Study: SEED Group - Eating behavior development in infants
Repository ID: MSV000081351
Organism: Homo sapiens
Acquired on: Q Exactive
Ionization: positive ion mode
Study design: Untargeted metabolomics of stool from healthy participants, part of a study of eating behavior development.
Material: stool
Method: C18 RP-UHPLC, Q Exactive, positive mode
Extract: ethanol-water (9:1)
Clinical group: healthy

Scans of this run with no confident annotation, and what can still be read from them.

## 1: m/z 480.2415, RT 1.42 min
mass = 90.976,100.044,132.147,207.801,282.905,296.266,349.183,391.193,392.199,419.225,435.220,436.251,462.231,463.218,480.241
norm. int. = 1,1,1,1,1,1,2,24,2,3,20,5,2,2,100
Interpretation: Ion C19H39NNaO11+, likely [M+Na]+ of C19H39NO11; structure open. Class: Carboxylic acids and derivatives. Another ion of the same compound would help confirm this. Estimated probability 0.72.
Peak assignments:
- 480.241 C19H39NNaO11+ precursor
- 462.231 C19H37NNaO10+ (loss of H2O)
- 436.251 C18H39NNaO9+ (loss of CO2)
- 435.220 C18H36NaO10+ (loss of CH3NO)
- 419.225 C18H36NaO9+ (loss of CH3NO2)
- 391.193 C16H32NaO9+ (loss of C3H7NO2)
- 349.183 C14H30NaO8+

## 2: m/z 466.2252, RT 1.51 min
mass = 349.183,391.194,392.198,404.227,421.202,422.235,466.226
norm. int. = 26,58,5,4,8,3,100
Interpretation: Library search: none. Candidate ion formulas, none certain: C24H36NO6S+ 0.39. Precursor loses C2H5NO2 to 391.194.

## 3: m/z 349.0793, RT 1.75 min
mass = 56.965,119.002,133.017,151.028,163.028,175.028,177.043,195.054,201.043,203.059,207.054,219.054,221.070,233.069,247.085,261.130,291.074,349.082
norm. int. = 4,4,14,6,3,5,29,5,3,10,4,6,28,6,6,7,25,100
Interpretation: Likely calcium adduct ion: CaC12H21O9+. Estimated probability 0.79.

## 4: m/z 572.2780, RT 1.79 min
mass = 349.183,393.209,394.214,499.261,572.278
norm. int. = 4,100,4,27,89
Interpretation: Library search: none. Candidate ion formulas, none certain: C38H38NO4+ 0.23.

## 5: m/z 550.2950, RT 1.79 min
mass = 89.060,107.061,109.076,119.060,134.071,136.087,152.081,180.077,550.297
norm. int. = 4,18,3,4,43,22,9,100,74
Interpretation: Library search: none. Formula: undetermined. Fragments with one fitting formula: 152.081 C7H10N3O+, 136.087 C7H10N3+, 134.071 C7H8N3+, 107.061 C6H7N2+.

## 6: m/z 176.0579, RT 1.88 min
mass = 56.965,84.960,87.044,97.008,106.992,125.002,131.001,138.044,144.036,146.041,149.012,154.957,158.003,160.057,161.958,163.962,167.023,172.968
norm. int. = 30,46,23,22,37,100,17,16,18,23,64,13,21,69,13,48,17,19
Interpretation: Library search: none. Formula: undetermined.

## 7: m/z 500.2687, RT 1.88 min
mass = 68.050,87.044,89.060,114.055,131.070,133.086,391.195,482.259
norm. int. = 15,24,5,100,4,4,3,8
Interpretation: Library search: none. Candidate ion formulas, none certain: C21H42NO12+ 0.67; C25H44NO5P2+ 0.29. If right, neutral C21H41NO12, [M+H]+. Assuming C21H42NO12+: fragments: 482.259 C21H40NO11+, 131.070 C6H11O3+, 114.055 C5H8NO2+, 89.060 C4H9O2+, 87.044 C4H7O2+, 68.050 C4H6N+.

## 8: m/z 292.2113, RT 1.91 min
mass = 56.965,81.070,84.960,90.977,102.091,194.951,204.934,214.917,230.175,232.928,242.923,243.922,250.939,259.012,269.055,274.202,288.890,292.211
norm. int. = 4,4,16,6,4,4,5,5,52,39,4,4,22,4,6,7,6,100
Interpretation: Ion formula probably C14H30NO5+.

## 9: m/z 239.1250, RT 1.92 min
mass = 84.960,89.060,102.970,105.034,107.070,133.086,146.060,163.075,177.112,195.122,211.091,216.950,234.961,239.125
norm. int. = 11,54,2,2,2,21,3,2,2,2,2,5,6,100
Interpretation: Ion formula probably C11H20NaO4+. This scan alone may not settle the call. Estimated probability 0.79.
Peak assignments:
- 239.125 C11H20NaO4+ precursor
- 177.112 C8H17O4+ (loss of C3H3Na)
- 89.060 C4H9O2+

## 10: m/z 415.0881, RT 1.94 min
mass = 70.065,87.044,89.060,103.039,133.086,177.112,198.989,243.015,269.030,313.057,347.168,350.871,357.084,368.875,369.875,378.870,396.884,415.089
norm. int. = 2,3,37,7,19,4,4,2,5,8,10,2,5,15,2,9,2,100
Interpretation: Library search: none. Formula: undetermined. Precursor loses C6H10O4 to 269.030. Fragments with one fitting formula: 103.039 C4H7O3+, 89.060 C4H9O2+, 87.044 C4H7O2+. Commonly read as 89.060 (polyethylene glycol unit), though other structures fit.

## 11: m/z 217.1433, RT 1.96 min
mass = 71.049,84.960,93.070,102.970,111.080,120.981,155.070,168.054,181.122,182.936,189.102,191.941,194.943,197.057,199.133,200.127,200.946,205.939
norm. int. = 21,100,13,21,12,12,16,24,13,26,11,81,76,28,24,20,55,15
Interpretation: Ion formula probably C11H21O4+.

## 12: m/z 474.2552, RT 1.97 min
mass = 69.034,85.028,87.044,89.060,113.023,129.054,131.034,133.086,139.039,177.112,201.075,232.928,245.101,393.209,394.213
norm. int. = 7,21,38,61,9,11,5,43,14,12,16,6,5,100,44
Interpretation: Ion C19H40NO12+, likely [M+NH4]+ of C19H36O12; structure open. Estimated probability 0.86.
Peak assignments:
- 245.101 C11H17O6+
- 201.075 C9H13O5+
- 177.112 C8H17O4+
- 139.039 C7H7O3+
- 131.034 C5H7O4+
- 129.054 C6H9O3+
- 113.023 C5H5O3+
- 89.060 C4H9O2+
- 87.044 C4H7O2+
- 85.028 C4H5O2+
- 69.034 C4H5O+
Chance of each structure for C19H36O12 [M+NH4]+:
- 26% O=C(CC(=O)OCCOCCOCCOCCO)OCCOCCOCCOCCO
- 6% O=C(CCC(O)C(=O)OCCOCCOCCOCCO)OCCOCCOCCO (in silico)
- 68% not listed

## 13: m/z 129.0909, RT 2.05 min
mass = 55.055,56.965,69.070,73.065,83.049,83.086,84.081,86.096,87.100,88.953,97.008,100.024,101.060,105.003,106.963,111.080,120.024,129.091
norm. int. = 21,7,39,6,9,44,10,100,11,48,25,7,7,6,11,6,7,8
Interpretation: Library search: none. Formula: undetermined. Precursor loses CH2O2 to 83.086, C2H4O2 to 69.070. Fragments with one fitting formula: 111.080 C7H11O+, 101.060 C5H9O2+, 84.081 C5H10N+, 83.086 C6H11+, 83.049 C5H7O+, 73.065 C4H9O+, 69.070 C5H9+, 55.055 C4H7+.

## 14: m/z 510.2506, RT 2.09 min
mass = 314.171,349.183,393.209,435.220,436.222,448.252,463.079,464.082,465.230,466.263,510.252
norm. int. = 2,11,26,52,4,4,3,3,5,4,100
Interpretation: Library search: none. Candidate ion formulas, none certain: C26H40NO7S+ 0.27. Precursor loses C2H5NO2 to 435.220.

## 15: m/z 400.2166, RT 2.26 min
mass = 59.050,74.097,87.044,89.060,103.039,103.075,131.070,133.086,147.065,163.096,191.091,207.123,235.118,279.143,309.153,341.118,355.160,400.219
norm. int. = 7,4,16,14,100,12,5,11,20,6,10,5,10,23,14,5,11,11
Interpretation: Ion formula probably C16H34NO10+. Estimated probability 0.68.
Peak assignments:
- 400.219 C16H34NO10+ precursor
- 355.160 C14H27O10+ (loss of C2H7N)
- 309.153 C13H25O8+ (loss of C3H9NO2)
- 279.143 C12H23O7+
- 235.118 C10H19O6+
- 207.123 C9H19O5+
- 191.091 C8H15O5+
- 163.096 C7H15O4+
- 147.065 C6H11O4+
- 131.070 C6H11O3+
- 103.075 C5H11O2+
- 103.039 C4H7O3+
- 89.060 C4H9O2+
- 87.044 C4H7O2+
- 59.050 C3H7O+

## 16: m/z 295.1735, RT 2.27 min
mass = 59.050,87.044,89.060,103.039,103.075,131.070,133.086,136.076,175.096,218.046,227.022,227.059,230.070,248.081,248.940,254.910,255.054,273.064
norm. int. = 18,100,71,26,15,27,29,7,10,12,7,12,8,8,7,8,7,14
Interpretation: Ion formula probably C13H27O7+. Estimated probability 0.73.
Peak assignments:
- 175.096 C8H15O4+
- 131.070 C6H11O3+
- 103.075 C5H11O2+
- 103.039 C4H7O3+
- 89.060 C4H9O2+
- 87.044 C4H7O2+
- 59.050 C3H7O+
Chance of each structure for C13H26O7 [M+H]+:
- 18% COCCOCCOCCOCCOCCC(=O)OC
- 82% not listed

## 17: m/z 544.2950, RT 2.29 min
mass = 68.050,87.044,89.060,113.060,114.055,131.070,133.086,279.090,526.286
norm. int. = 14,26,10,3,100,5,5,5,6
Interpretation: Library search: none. Candidate ion formulas, none certain: C27H48NO6P2+ 0.51; C23H46NO13+ 0.49. If right, neutral C27H47NO6P2, [M+H]+. Assuming C27H48NO6P2+: fragments: 526.286 C27H46NO5P2+, 279.090 C11H21O4P2+, 131.070 C6H11O3+, 114.055 C5H8NO2+, 87.044 C4H7O2+, 68.050 C4H6N+.

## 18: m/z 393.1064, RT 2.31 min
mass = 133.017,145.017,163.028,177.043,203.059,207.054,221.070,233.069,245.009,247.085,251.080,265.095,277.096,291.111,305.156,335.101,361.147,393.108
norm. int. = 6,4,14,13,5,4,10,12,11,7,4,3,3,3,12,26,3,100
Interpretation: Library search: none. Candidate ion formulas, none certain: C13H21N4O8S+ 0.11.

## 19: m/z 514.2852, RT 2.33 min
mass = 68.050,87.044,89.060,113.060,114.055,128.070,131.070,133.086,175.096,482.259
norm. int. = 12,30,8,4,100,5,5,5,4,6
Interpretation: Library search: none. Candidate ion formulas, none certain: C22H44NO12+ 0.82. Assuming C22H44NO12+: peaks explained: 482.259 C21H40NO11+, 175.096 C8H15O4+, 131.070 C6H11O3+, 89.060 C4H9O2+, 87.044 C4H7O2+.

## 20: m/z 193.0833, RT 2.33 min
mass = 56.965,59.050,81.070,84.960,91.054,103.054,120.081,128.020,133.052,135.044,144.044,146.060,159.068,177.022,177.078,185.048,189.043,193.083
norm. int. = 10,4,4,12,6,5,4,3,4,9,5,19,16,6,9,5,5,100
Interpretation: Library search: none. Formula: undetermined. Fragments with one fitting formula: 120.081 C8H10N+, 81.070 C6H9+, 59.050 C3H7O+. Commonly read as 120.081 (phenylalanine immonium), though other structures fit.

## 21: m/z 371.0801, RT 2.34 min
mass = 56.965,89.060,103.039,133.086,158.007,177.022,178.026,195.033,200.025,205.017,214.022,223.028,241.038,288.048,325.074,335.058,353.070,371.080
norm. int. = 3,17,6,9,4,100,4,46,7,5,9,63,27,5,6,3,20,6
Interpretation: Likely metal adduct ion. This scan alone may not settle the call. Estimated probability 0.77.

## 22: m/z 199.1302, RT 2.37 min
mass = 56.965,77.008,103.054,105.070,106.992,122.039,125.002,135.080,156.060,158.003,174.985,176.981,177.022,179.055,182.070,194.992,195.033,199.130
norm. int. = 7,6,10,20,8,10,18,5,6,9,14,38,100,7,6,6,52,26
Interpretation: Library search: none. Formula: undetermined.

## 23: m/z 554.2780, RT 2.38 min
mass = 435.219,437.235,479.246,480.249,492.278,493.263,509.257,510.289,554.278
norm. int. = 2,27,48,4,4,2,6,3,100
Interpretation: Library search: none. Candidate ion formulas, none certain: C28H46NO6P2+ 0.22. Precursor loses CH3NO to 509.257, C2H5NO2 to 479.246.

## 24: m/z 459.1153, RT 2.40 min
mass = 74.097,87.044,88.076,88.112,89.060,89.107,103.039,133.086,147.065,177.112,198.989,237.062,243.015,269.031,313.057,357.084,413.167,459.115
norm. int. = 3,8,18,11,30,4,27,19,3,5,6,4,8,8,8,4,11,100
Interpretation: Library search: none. Formula: undetermined. Precursor loses C6H10O4 to 313.057. Fragments with one fitting formula: 103.039 C4H7O3+, 89.107 C4H13N2+, 89.060 C4H9O2+, 88.112 C5H14N+, 88.076 C4H10NO+, 87.044 C4H7O2+, 74.097 C4H12N+. Commonly read as 89.060 (polyethylene glycol unit), though other structures fit.

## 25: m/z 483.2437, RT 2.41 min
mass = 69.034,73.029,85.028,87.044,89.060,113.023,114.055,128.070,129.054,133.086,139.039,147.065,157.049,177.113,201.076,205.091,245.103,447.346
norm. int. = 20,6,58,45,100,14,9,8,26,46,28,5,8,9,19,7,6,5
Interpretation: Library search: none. Candidate ion formulas, none certain: C22H35N4O8+ 0.12. Fragments with one fitting formula: 139.039 C7H7O3+, 129.054 C6H9O3+, 114.055 C5H8NO2+, 113.023 C5H5O3+, 89.060 C4H9O2+, 87.044 C4H7O2+, 85.028 C4H5O2+, 73.029 C3H5O2+, 69.034 C4H5O+. Commonly read as 89.060 (polyethylene glycol unit), though other structures fit.
